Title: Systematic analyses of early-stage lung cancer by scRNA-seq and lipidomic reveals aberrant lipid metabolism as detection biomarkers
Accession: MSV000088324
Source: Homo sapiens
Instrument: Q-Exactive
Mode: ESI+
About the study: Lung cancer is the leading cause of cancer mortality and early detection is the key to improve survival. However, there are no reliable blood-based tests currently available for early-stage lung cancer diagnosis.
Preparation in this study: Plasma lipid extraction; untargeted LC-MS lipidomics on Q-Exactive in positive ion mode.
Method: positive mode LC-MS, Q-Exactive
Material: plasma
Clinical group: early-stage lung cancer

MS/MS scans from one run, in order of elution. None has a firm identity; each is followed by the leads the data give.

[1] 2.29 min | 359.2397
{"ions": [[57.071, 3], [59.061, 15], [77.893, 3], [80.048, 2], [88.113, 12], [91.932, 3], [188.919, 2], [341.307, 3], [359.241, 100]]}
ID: The ion is C17H36NaO6+. Another ion of the same compound would help confirm this.

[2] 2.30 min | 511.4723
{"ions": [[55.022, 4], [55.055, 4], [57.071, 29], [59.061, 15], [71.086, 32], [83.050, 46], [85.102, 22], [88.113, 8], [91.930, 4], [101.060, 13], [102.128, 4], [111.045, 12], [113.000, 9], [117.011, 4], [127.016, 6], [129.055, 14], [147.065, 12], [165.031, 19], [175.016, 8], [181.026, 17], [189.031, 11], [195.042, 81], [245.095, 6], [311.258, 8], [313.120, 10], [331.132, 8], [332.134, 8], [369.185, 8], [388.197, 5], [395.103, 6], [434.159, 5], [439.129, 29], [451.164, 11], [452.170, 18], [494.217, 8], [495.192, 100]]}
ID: The ion is C32H63O4+.

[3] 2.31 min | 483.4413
{"ions": [[55.055, 5, "C4H7+"], [57.071, 58, "C4H9+"], [59.061, 100], [71.086, 54, "C5H11+"], [72.957, 5], [83.050, 21, "C5H7O+"], [85.102, 35, "C6H13+"], [88.113, 56], [91.928, 9], [91.934, 9], [99.910, 4], [101.060, 28, "C5H9O2+"], [102.128, 27], [111.045, 39, "C6H7O2+"], [116.144, 7], [129.055, 31, "C6H9O3+"], [131.940, 4], [147.065, 24, "C6H11O4+"], [165.032, 7], [175.016, 7], [189.033, 14], [297.245, 10, "C18H33O3+"], [331.129, 10], [332.135, 20], [388.195, 6], [465.181, 8], [466.184, 39], [467.192, 5]]}
ID: Ion C30H59O4+, likely [M+H]+ of C30H58O4; structure open. Likely class: Fatty Acyls.
